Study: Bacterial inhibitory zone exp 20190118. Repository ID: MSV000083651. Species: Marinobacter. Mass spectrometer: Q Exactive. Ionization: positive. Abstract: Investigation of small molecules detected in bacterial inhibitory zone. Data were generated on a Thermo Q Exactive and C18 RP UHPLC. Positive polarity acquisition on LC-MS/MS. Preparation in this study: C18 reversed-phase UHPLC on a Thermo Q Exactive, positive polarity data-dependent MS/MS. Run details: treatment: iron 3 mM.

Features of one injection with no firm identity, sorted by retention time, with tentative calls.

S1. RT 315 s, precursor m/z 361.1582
81.0700 3
91.0543 6 C7H7+
95.0855 3
100.1121 3
105.0700 2
109.1012 1
115.0542 5 C9H7+
117.0699 100 C9H9+
119.0856 1
128.0706 1
129.0699 3
131.0492 2
131.0858 1
193.0293 2
194.1539 1
215.0856 2
217.1014 8 C17H13+
227.0853 5 C18H11+
228.0934 2
229.1014 16 C18H13+
230.1090 3
231.0808 5 C17H11O+
231.1167 4
245.0963 46 C18H13O+
328.1250 2
341.1328 2
343.1473 15 C27H19+ loss of H2O
361.1580 9 C27H21O+ precursor
Assignment: Tentative composition C27H21O+. This scan alone may not settle the call. Estimated probability 0.68.

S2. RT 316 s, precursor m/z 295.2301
79.0545 26 C6H7+
81.0701 51 C6H9+
83.0857 19 C6H11+
85.1013 28 C6H13+
91.0543 22 C7H7+
93.0700 46 C7H9+
95.0856 53 C7H11+
99.0805 41 C6H11O+
105.0700 24 C8H9+
107.0856 40 C8H11+
109.1012 35 C8H13+
113.0962 35 C7H13O+
119.0856 33 C9H11+
121.1012 46 C9H13+
123.1168 18 C9H15+
131.0857 21 C10H11+
133.1012 31 C10H13+
135.1169 37 C10H15+
147.1169 36 C11H15+
149.1326 25 C11H17+
151.1119 18 C10H15O+
161.1326 29 C12H17+
165.1274 18 C11H17O+
175.1483 18 C13H19+
179.1431 34 C12H19O+
241.1950 20 C18H25+ loss of 3 H2O
259.2058 24 C18H27O+ loss of 2 H2O
277.2170 100 C18H29O2+ loss of H2O
Assignment: Tentative composition C18H31O3+. Estimated probability 0.80.

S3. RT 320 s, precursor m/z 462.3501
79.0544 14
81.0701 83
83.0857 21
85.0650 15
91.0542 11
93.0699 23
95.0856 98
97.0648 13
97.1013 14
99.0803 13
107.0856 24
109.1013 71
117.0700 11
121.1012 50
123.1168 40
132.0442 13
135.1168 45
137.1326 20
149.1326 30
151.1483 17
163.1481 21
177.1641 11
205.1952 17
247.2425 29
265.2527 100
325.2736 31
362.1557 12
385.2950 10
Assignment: Small ions: 163.1481 C12H19+, 151.1483 C11H19+, 149.1326 C11H17+, 137.1326 C10H17+, 135.1168 C10H15+, 123.1168 C9H15+, 121.1012 C9H13+, 117.0700 C9H9+, 109.1013 C8H13+, 107.0856 C8H11+, 97.1013 C7H13+, 95.0856 C7H11+, 93.0699 C7H9+, 91.0542 C7H7+, 83.0857 C6H11+, 81.0701 C6H9+, 79.0544 C6H7+. No formula scored well. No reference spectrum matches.

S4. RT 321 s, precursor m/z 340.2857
81.0701 18 C6H9+
83.0857 20 C6H11+
91.0543 10 C7H7+
93.0699 9 C7H9+
95.0857 25 C7H11+
97.0650 10 C6H9O+
97.1011 9 C7H13+
100.1121 18 C6H14N+
107.0859 8 C8H11+
109.1012 13 C8H13+
119.0857 19 C9H11+
121.1013 9 C9H13+
123.1166 8 C9H15+
135.1172 9 C10H15+
137.0599 9 C8H9O2+
154.1225 9 C9H16NO+
156.1384 8 C9H18NO+
168.1387 9 C10H18NO+
182.1540 11 C11H20NO+
184.1335 16 C10H18NO2+
198.1501 9 C11H20NO2+
200.1646 13 C11H22NO2+
277.2167 39 C18H29O2+ loss of C2H9NO
295.2098 8
305.2471 13 C20H33O2+ loss of H2O + NH3
322.2738 99 C20H36NO2+ loss of H2O
322.3111 100
340.2869 19 C20H38NO3+ precursor
Assignment: Ion formula C20H38NO3+; adduct and structure open. Estimated probability 1.00.

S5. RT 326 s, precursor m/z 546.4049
81.0701 7 C6H9+
85.1013 21 C6H13+
87.0442 11 C4H7O2+
89.0598 100
91.0543 9 C7H7+
93.0699 8 C7H9+
95.0856 7 C7H11+
105.0699 6 C8H9+
117.0699 17 C9H9+
119.0856 11 C9H11+
121.0649 39 C8H9O+
133.0860 70
135.0806 8 C9H11O+
147.0805 54 C10H11O+
149.0962 8 C10H13O+
153.0910 7 C9H13O2+
165.0911 29 C10H13O2+
171.1020 10 C9H15O3+
177.1124 20
209.1171 12 C12H17O3+
247.2059 27 C17H27O+
271.2423 8 C20H31+
289.2525 11 C20H33O+
291.2321 37 C19H31O2+
335.1857 6
335.2579 8
403.2330 21 C20H35O8+
529.3734 20 C29H53O8+ loss of NH3
Assignment: [M+NH4]+ of C29H52O8; a weak lead is CCCCCCCCCc1ccc(OCCOCCOCCOCCOCCOCCOCCO)cc1 or something close to it. This scan alone may not settle the call. Estimated probability 0.51.
Ranked candidates for C29H52O8 [M+NH4]+: CCCCCCCCCc1ccc(OCCOCCOCCOCCOCCOCCOCCO)cc1, p=18% | CCCCCCC(C)(C)c1ccc(OCCOCCOCCOCCOCCOCCOCCO)cc1, p=15% | none of these, p=67%

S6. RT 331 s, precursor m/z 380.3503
81.0702 6 C6H9+
83.0857 15 C6H11+
85.1014 3
89.0599 24
95.0856 8 C7H11+
97.0650 2
97.1013 5 C7H13+
98.0965 2
100.0758 2
100.1122 35 C6H14N+
107.0856 2
109.1013 6 C8H13+
114.0916 3
117.0701 2
121.1014 3
123.1169 3
133.0861 12
133.1011 3
135.1170 2
177.1122 2
195.1229 17
231.1172 11
245.2266 3
263.2372 4
280.2638 5 C18H34NO+
362.3422 100 C24H44NO+ loss of H2O
363.3112 6
380.3490 4 C24H46NO2+ precursor
Assignment: C24H46NO2+; most likely C24H45NO2 as [M+H]+. No structure assigned. This scan alone may not settle the call. Estimated probability 0.72.

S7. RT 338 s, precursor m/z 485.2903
79.0545 3
81.0701 3
83.0857 2
85.0649 4
91.0543 19 C7H7+
93.0699 2
95.0857 2
97.0647 2
100.1119 1
105.0699 7 C8H9+
107.0855 2
109.0649 2
109.1012 2
111.0804 3
116.0706 35
117.0699 5 C9H9+
119.0853 2
121.1012 1
123.0417 2
123.0802 2
127.0755 3
131.0855 2
133.1012 100 C10H13+
147.0805 6 C10H11O+
149.0963 9 C10H13O+
153.0913 3
171.1018 5 C9H15O3+
189.1122 1
Assignment: Likely CCCc1ccc(C2OC(C(O)CO)C3OC(c4ccc(CCC)cc4)OC(CCC)C3O2)cc1 or a close isomer (C29H40O6, [M+H]+). Likely class: Benzene and substituted derivatives. Estimated probability 0.81.
Ranked candidates for C29H40O6 [M+H]+: CCCc1ccc(C2OC(C(O)CO)C3OC(c4ccc(CCC)cc4)OC(CCC)C3O2)cc1, p=18% | none of these, p=82%

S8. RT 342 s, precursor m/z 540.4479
83.0859 1
85.1014 4 C6H13+
87.0442 3
89.0598 100
95.0855 1
97.0649 2
97.1013 1
101.0599 1
107.0703 2
109.1009 1
117.0911 2
123.0805 1
131.0705 2
133.0860 75
177.1123 19
195.1230 1
221.1385 3
239.1488 4
283.1752 3
285.2783 1
327.2015 36 C14H31O8+
523.4199 2
540.4490 1 C28H62NO8+ precursor
Assignment: [M+NH4]+ of C28H58O8; a weak lead is CCCCCCCCCCCCCCOCCOCCOCCOCCOCCOCCOCCO or something close to it. Likely class: Organooxygen compounds. Estimated probability 0.60.
Ranked candidates for C28H58O8 [M+NH4]+: CCCCCCCCCCCCCCOCCOCCOCCOCCOCCOCCOCCO, p=60% | none of these, p=40%

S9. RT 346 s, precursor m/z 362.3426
79.0544 7 C6H7+
81.0701 18 C6H9+
83.0857 36 C6H11+
85.0649 9 C5H9O+
93.0701 12 C7H9+
95.0493 7 C6H7O+
95.0855 21 C7H11+
97.0649 34 C6H9O+
97.1013 8 C7H13+
99.0441 29
100.1121 43 C6H14N+
101.0597 19
107.0854 8 C8H11+
109.0649 10 C7H9O+
109.1011 15 C8H13+
111.0805 19 C7H11O+
113.0598 31
115.0752 8
117.0700 11 C9H9+
121.1012 10 C9H13+
123.0805 19
123.1168 10 C9H15+
137.0960 7 C9H13O+
169.0865 10
246.1003 8
280.2644 9 C18H34NO+ loss of C6H10
344.2406 13
362.3422 100 C24H44NO+ precursor
Assignment: Tentative composition C24H44NO+. Estimated probability 0.60.

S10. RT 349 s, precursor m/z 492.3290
81.0702 1
95.0856 2
97.0650 5 C6H9O+
99.0442 4
101.0598 2
109.0649 1
109.1015 1
111.0806 2
113.0598 2
115.0755 1
121.1013 1
123.0805 3
251.0469 43 C12H12O4P+
307.1095 56 C16H20O4P+
363.1722 100 C20H28O4P+
419.2346 42 C24H36O4P+ loss of C4H11N
475.2971 17 C28H44O4P+ loss of NH3
Assignment: Tentatively bis(2,4-ditert-butylphenyl) hydrogen phosphate, CC(C)(C)c1ccc(OP(=O)(O)Oc2ccc(C(C)(C)C)cc2C(C)(C)C)c(C(C)(C)C)c1 (C28H43O4P, [M+NH4]+). Likely class: Organic phosphoric acids and derivatives. Estimated probability 0.63.
Ranked candidates for C28H43O4P [M+NH4]+: bis(2,4-ditert-butylphenyl) hydrogen phosphate, CC(C)(C)c1ccc(OP(=O)(O)Oc2ccc(C(C)(C)C)cc2C(C)(C)C)c(C(C)(C)C)c1, p=63% | bis(2,6-ditert-butylphenyl) hydrogen phosphate, CC(C)(C)c1cccc(C(C)(C)C)c1OP(=O)(O)Oc1c(C(C)(C)C)cccc1C(C)(C)C, p=4% | bis(3,5-ditert-butylphenyl) hydrogen phosphate, CC(C)(C)c1cc(OP(=O)(O)Oc2cc(C(C)(C)C)cc(C(C)(C)C)c2)cc(C(C)(C)C)c1, p=3% | none of these, p=30%

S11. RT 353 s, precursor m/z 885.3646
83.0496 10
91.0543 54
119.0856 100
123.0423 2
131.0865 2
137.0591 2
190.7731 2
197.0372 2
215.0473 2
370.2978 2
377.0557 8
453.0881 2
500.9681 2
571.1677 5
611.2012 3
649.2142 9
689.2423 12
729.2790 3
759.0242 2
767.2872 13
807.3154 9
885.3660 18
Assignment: Small ions: 119.0856 C9H11+, 91.0543 C7H7+. Commonly read as 91.0543 (benzyl or tropylium), though other structures fit. No formula scored well. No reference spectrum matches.

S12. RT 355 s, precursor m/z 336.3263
81.0700 4 C6H9+
83.0857 19 C6H11+
93.0698 2 C7H9+
95.0855 5 C7H11+
97.0649 7 C6H9O+
97.1012 7 C7H13+
99.0441 2
100.0758 4 C5H10NO+
100.1121 14 C6H14N+
101.0598 3
107.0855 2 C8H11+
109.1012 3 C8H13+
111.0805 3 C7H11O+
111.1168 2 C8H15+
113.0599 2
114.0915 3 C6H12NO+
115.0755 4
121.1012 3 C9H13+
123.0804 3
123.1168 2 C9H15+
125.0960 2 C8H13O+
135.1170 3 C10H15+
139.1116 2 C9H15O+
149.1328 3 C11H17+
219.2108 4 C16H27+
237.2212 2 C16H29O+ loss of C6H13N
254.2478 8 C16H32NO+ loss of C6H10
336.3263 100 C22H42NO+ precursor
Assignment: C22H42NO+; most likely C22H41NO as [M+H]+. No structure assigned. Estimated probability 0.75.

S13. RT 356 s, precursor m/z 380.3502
81.0701 13 C6H9+
83.0857 25 C6H11+
95.0856 15 C7H11+
97.0649 10 C6H9O+
97.1013 15 C7H13+
99.0442 7 C5H7O2+
100.1122 100 C6H14N+
107.0855 4 C8H11+
109.1013 11 C8H13+
111.0808 4 C7H11O+
111.1169 7 C8H15+
113.0596 5 C6H9O2+
119.0855 7 C9H11+
121.1011 6 C9H13+
123.0805 6
123.1170 5 C9H15+
133.1013 8 C10H13+
135.1169 4
137.0962 4 C9H13O+
147.1169 5 C11H15+
151.1118 4 C10H15O+
161.1325 5 C12H17+
245.2267 12
263.2373 7 C18H31O+
281.2477 14 C18H33O2+ loss of C6H13N
284.2950 18 C18H38NO+ loss of C6H8O
362.3428 4
380.3524 39 C24H46NO2+ precursor
Assignment: C24H46NO2+; most likely C24H45NO2 as [M+H]+. No structure assigned. Estimated probability 0.85.

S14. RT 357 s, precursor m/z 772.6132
83.0857 10 C6H11+
85.1013 99 C6H13+
87.0443 14 C4H7O2+
87.0807 22 C5H11O+
89.0598 100 C4H9O2+
97.1013 18 C7H13+
99.1169 17 C7H15+
101.0597 15 C5H9O2+
103.0754 75 C5H11O2+
109.1012 6 C8H13+
111.1171 13 C8H15+
113.1326 5 C8H17+
117.0699 5 C9H9+
117.0909 11 C6H13O2+
131.1067 19 C7H15O2+
133.0861 21 C6H13O3+
145.1223 10 C8H17O2+
147.1017 27 C7H15O3+
169.1947 11 C12H25+
191.1274 7 C9H19O4+
205.1438 6 C10H21O4+
213.2212 6 C14H29O+
227.2365 11 C15H31O+
257.2478 6 C16H33O2+
271.2637 44 C17H35O2+
315.2891 8 C19H39O3+
329.3048 6 C20H41O3+
772.6124 8 C40H86NO12+ precursor
Assignment: Tentative composition C40H86NO12+. Estimated probability 0.67.
Ranked candidates for C40H82O12 [M+NH4]+: CCCCCCCCCCCCOCC(C)OCC(C)OCC(C)OCC(C)OCC(C)OCC(C)OCCOCCOCCOCCOCCO, p=22% | none of these, p=78%

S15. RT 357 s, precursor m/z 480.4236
81.0701 10 C6H9+
85.1013 100 C6H13+
89.0598 28
95.0855 20 C7H11+
97.0649 24 C6H9O+
97.1012 15 C7H13+
99.0441 17 C5H7O2+
99.0806 8 C6H11O+
99.1169 13 C7H15+
101.0597 12 C5H9O2+
103.0755 38 C5H11O2+
109.1012 11 C8H13+
111.0806 8 C7H11O+
113.0599 12 C6H9O2+
113.1324 10 C8H17+
115.0755 9 C6H11O2+
117.0702 17 C9H9+
117.0911 12 C6H13O2+
123.0806 17
133.0861 16
161.1178 9 C8H17O3+
169.1950 8 C12H25+
199.9651 14
227.2370 13 C15H31O+
271.2629 11
285.2788 12
313.2746 9
463.4027 17 C26H55O6+ loss of NH3
Assignment: C26H58NO6+; most likely C26H54O6 as [M+NH4]+. No structure assigned. Likely class: Organooxygen compounds. Estimated probability 0.82.
Ranked candidates for C26H54O6 [M+NH4]+: CCCCCCCCCCCCOCC(C)OCC(C)OCC(C)OCC(C)OCCO (in silico), p=16% | none of these, p=84%

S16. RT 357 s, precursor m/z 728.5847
83.0858 9 C6H11+
85.1013 100 C6H13+
87.0442 11 C4H7O2+
87.0805 26 C5H11O+
89.0598 89
95.0855 5 C7H11+
97.1013 20 C7H13+
99.1168 12 C7H15+
101.0599 16 C5H9O2+
103.0754 78 C5H11O2+
111.1169 15 C8H15+
113.1325 10 C8H17+
117.0700 9 C9H9+
131.1066 18 C7H15O2+
133.0861 11
145.1224 5 C8H17O2+
147.1015 19 C7H15O3+
161.1173 6 C8H17O3+
169.1951 12 C12H25+
205.1434 6 C10H21O4+
213.2217 11 C14H29O+
227.2374 8 C15H31O+
257.2475 13 C16H33O2+
271.2634 44 C17H35O2+
315.2900 18 C19H39O3+
329.3059 7 C20H41O3+
447.3460 6
728.5875 6 C38H82NO11+ precursor
Assignment: [M+NH4]+ of C38H78O11; a weak lead is CCCCCCCCCCCCOCC(C)OCC(C)OCC(C)OCC(C)OCC(C)OCC(C)OCCOCCOCCOCCO or something close to it. Likely class: Organooxygen compounds. Estimated probability 0.51.

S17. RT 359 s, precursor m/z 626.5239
81.0702 13 C6H9+
83.0858 20 C6H11+
85.1014 100 C6H13+
87.0806 13 C5H11O+
89.0599 66
95.0855 28 C7H11+
97.0649 42 C6H9O+
97.1011 30 C7H13+
99.0439 29 C5H7O2+
99.1170 14 C7H15+
101.0598 22 C5H9O2+
103.0755 46 C5H11O2+
109.1015 36 C8H13+
111.1168 18 C8H15+
113.0598 22 C6H9O2+
113.1324 15 C8H17+
117.0702 32 C9H9+
117.0912 18 C6H13O2+
121.1015 13 C9H13+
123.0805 27
123.1169 21 C9H15+
133.0860 29
147.1012 16 C7H15O3+
227.2373 18 C15H31O+
271.2630 16 C17H35O2+
285.2790 23 C18H37O2+
299.2957 15 C19H39O2+
310.3110 16 C20H40NO+
Assignment: [M+NH4]+ of C33H68O9; a weak lead is CCCCCCCCCCCCOCC(C)OCC(C)OCC(C)OCC(C)OCC(C)OCCOCCOCCO or something close to it. Likely class: Organooxygen compounds. Estimated probability 0.51.
Ranked candidates for C33H68O9 [M+NH4]+: CCCCCCCCCCCCOCC(C)OCC(C)OCC(C)OCC(C)OCC(C)OCCOCCOCCO, p=26% | none of these, p=74%

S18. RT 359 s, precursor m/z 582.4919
83.0857 9 C6H11+
85.1014 100 C6H13+
87.0805 11 C5H11O+
89.0598 40
95.0857 9 C7H11+
97.0648 12 C6H9O+
97.1014 10 C7H13+
99.0441 8 C5H7O2+
99.1169 11 C7H15+
101.0596 11 C5H9O2+
103.0755 41 C5H11O2+
109.1012 7 C8H13+
111.1170 10 C8H15+
113.0597 7 C6H9O2+
113.1326 9 C8H17+
117.0700 8 C9H9+
117.0910 13 C6H13O2+
123.0804 9
133.0860 7
147.1018 17 C7H15O3+
169.1959 8 C12H25+
227.2370 17 C15H31O+
271.2632 14 C17H35O2+
284.2947 16 C18H38NO+
285.2781 13 C18H37O2+
285.3006 9
298.3113 11 C19H40NO+
299.3139 12
Assignment: [M+NH4]+ of C31H64O8; a weak lead is CCCCCCCCCCCCOCC(C)OCC(C)OCC(C)OCC(C)OCC(C)OCCOCCO or something close to it. Likely class: Organooxygen compounds. Estimated probability 0.51.
Ranked candidates for C31H64O8 [M+NH4]+: CCCCCCCCCCCCOCC(C)OCC(C)OCC(C)OCC(C)OCC(C)OCCOCCO, p=35% | none of these, p=65%

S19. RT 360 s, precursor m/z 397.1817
81.0699 6 C6H9+
83.0855 6 C6H11+
95.0854 7 C7H11+
97.0651 11 C6H9O+
99.0439 7 C5H7O2+
109.1012 9 C8H13+
113.0596 5 C6H9O2+
121.0625 7 C6H10NaO+
123.0417 37 C5H8NaO2+
123.0800 6
137.0574 11 C6H10NaO2+
163.0726 6 C8H12NaO2+
177.0885 7 C9H14NaO2+
179.0671 7 C8H12NaO3+
181.0830 8 C8H14NaO3+
193.0837 21 C9H14NaO3+
195.0991 7 C9H16NaO3+
207.0993 10 C10H16NaO3+
209.0786 100 C9H14NaO4+
223.0941 9 C10H16NaO4+
237.1100 58 C11H18NaO4+
249.1094 5 C12H18NaO4+
267.1199 14 C12H20NaO5+
270.3154 8
323.1451 10 C15H24NaO6+ loss of C3H6O2
339.1404 7 C15H24NaO7+ loss of C3H6O
365.1559 7 C17H26NaO7+ loss of CH4O
397.1814 75 C18H30NaO8+ precursor
Assignment: C18H30NaO8+; most likely C18H30O8 as [M+Na]+. No structure assigned. Estimated probability 0.89.
